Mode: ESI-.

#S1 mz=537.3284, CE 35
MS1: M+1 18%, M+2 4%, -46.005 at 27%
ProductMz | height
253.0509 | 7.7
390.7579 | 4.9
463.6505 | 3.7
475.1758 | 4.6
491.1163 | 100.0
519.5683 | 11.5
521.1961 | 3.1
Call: Tentative composition C26H49O11-. A better scan would help confirm this. Some main peaks are unassigned, so the spectrum may be mixed. tR 90.3 min.

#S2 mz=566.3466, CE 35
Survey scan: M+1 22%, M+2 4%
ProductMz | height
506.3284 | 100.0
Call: The ion is C27H53NO9P-. A better scan would help confirm this. tR 90.3 min.

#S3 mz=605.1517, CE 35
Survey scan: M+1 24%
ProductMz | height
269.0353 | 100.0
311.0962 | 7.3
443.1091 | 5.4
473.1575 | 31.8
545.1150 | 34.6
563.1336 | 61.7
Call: The ion is C28H29O15-. A better scan would help confirm this. Some main peaks are unassigned, so the spectrum may be mixed. tR 90.4 min.

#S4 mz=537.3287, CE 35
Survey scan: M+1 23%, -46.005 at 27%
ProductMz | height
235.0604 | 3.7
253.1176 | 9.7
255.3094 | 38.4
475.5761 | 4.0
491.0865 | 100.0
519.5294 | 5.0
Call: Tentative composition C26H49O11-. A better scan would help confirm this. Some main peaks are unassigned, so the spectrum may be mixed. tR 90.4 min.

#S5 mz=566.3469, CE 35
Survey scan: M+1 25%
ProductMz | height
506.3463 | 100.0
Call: The ion is C27H53NO9P-. A better scan would help confirm this. tR 90.4 min.

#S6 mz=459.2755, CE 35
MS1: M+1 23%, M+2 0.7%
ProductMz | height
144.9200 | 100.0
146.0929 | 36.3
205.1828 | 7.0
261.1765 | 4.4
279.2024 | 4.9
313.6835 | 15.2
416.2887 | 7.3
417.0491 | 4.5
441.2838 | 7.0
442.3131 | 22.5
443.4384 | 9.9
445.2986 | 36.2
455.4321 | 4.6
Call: Tentative composition C27H39O6-. A better scan would help confirm this. Some main peaks are unassigned, so the spectrum may be mixed. tR 90.4 min.

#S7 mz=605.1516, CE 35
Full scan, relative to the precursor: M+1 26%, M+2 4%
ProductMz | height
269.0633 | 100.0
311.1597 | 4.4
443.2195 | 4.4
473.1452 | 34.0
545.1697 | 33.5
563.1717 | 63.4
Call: The ion is C28H29O15-. A better scan would help confirm this. tR 90.5 min.

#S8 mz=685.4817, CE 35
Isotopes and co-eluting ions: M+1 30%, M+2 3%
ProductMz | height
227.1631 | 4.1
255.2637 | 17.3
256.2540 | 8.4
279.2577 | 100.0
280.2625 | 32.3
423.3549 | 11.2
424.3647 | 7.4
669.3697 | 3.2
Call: Tentative composition C38H70O8P-. A better scan would help confirm this. Some main peaks are unassigned, so the spectrum may be mixed. tR 90.5 min.

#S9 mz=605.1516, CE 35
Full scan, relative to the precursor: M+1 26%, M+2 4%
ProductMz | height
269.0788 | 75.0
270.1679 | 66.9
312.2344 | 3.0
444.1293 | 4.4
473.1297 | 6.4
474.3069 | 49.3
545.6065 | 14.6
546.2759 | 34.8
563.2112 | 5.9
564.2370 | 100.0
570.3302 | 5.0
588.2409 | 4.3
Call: The ion is C28H29O15-. A better scan would help confirm this. Some main peaks are unassigned, so the spectrum may be mixed. tR 90.5 min.

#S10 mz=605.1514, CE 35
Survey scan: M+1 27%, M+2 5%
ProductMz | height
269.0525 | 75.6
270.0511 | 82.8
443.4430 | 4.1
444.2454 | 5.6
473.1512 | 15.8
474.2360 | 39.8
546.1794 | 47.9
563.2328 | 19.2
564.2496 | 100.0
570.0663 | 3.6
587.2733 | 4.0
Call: The ion is C28H29O15-. A better scan would help confirm this. Some main peaks are unassigned, so the spectrum may be mixed. tR 90.5 min.

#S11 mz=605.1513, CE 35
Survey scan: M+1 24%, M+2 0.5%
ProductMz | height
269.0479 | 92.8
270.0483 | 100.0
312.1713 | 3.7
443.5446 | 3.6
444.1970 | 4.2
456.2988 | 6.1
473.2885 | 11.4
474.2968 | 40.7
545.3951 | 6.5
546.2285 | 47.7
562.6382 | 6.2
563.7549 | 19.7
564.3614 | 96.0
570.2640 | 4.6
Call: Tentative composition C28H29O15-. Some main peaks are unassigned, so the spectrum may be mixed. tR 90.6 min.

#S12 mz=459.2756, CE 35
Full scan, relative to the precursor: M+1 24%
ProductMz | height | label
144.9773 | 100.0 | C4HO6-
162.9791 | 6.8 | 
205.0926 | 5.4 | 
311.0801 | 3.7 | 
413.2524 | 3.2 | 
415.2215 | 15.7 | 
441.1443 | 9.9 | 
443.5094 | 8.1 | 
Call: Tentative composition C27H39O6-. A better scan would help confirm this. tR 90.6 min.

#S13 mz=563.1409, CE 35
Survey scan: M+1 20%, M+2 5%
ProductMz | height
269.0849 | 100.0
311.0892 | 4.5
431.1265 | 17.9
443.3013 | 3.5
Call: Ranked ion formulas (unconfirmed): C18H33N2O14P2- 0.46. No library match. tR 90.7 min.

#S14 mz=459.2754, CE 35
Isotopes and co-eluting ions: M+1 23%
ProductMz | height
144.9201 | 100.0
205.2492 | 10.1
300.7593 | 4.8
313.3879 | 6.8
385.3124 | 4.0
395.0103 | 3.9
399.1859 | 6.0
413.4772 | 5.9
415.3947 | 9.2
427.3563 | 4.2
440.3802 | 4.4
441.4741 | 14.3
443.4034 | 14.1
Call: Tentative composition C27H39O6-. A better scan would help confirm this. Some main peaks are unassigned, so the spectrum may be mixed. tR 90.7 min.

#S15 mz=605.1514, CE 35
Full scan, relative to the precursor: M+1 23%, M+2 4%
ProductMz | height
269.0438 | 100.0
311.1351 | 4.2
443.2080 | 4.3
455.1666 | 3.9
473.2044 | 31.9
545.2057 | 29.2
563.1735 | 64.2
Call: The ion is C28H29O15-. A better scan would help confirm this. Some main peaks are unassigned, so the spectrum may be mixed. tR 90.9 min.

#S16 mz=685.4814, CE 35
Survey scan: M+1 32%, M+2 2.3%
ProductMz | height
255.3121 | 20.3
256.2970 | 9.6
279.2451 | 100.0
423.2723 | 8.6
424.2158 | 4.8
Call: Likely CCCCCC=CCC=CCCCCCCCC(=O)OC(COC(=O)CCCCCCCCCCCCCCC)COP(=O)(O)OC or a close isomer (C38H71O8P, [M-H]-). Class: Glycerophospholipids. A better scan would help confirm this. tR 90.9 min.
Structure candidates for C38H71O8P [M-H]-, most likely first: CCCCCC=CCC=CCCCCCCCC(=O)OC(COC(=O)CCCCCCCCCCCCCCC)COP(=O)(O)OC (0.14); CCCCCCCC=CCCCCCCCC(=O)OCC(COP(=O)(O)OC)OC(=O)CCCCCCCC=CCCCCCCC (0.05); CCCCCCC=CCC=CCCCCCCCC(=O)OC(COC(=O)CCCCCCCCCCCCCC)COP(=O)(O)OC (0.04); something else (0.77)

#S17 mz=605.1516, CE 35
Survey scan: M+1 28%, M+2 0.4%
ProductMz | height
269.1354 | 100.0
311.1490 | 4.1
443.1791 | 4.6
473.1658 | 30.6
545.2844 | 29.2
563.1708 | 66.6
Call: The ion is C28H29O15-. A better scan would help confirm this. Some main peaks are unassigned, so the spectrum may be mixed. tR 90.9 min.

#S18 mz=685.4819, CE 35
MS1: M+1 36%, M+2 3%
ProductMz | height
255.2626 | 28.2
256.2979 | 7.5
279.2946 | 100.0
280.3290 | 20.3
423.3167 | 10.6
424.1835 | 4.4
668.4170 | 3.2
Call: The ion is C38H70O8P-. A better scan would help confirm this. Some main peaks are unassigned, so the spectrum may be mixed. tR 90.9 min.

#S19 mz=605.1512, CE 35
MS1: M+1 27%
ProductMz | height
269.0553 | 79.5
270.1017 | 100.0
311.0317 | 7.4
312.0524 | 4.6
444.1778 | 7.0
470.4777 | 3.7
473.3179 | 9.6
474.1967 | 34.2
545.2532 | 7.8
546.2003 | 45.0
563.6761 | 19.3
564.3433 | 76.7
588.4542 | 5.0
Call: The ion is C28H29O15-. A better scan would help confirm this. Some main peaks are unassigned, so the spectrum may be mixed. tR 91.0 min.

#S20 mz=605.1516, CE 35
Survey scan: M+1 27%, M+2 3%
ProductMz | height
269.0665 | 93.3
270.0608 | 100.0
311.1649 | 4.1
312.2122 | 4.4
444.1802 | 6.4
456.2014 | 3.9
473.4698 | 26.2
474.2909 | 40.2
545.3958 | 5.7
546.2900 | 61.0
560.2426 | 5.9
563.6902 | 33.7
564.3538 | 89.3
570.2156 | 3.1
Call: Tentative composition C28H29O15-. Some main peaks are unassigned, so the spectrum may be mixed. tR 91.0 min.

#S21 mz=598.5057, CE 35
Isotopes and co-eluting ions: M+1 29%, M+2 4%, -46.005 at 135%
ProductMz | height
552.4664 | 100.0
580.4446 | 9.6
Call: Tentative composition C35H68NO6-. A better scan would help confirm this. tR 91.0 min.

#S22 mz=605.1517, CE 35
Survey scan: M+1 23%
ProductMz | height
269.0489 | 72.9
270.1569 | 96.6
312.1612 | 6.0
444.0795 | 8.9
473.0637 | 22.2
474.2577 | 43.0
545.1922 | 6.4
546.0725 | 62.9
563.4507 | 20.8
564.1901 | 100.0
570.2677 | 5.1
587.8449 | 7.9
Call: The ion is C28H29O15-. A better scan would help confirm this. Some main peaks are unassigned, so the spectrum may be mixed. tR 91.1 min.

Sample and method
Listed for the study as a whole: Petroselinum crispum, blank sample
Instrument: LTQ-FT (Thermo Fisher Scientific)
Run details: cultivar: Paramount; organism: Petroselinum crispum; tissue: shoot; treatment: greenhouse grown, 34S labeled
Dataset: LC-MS analysis of parsley
Repository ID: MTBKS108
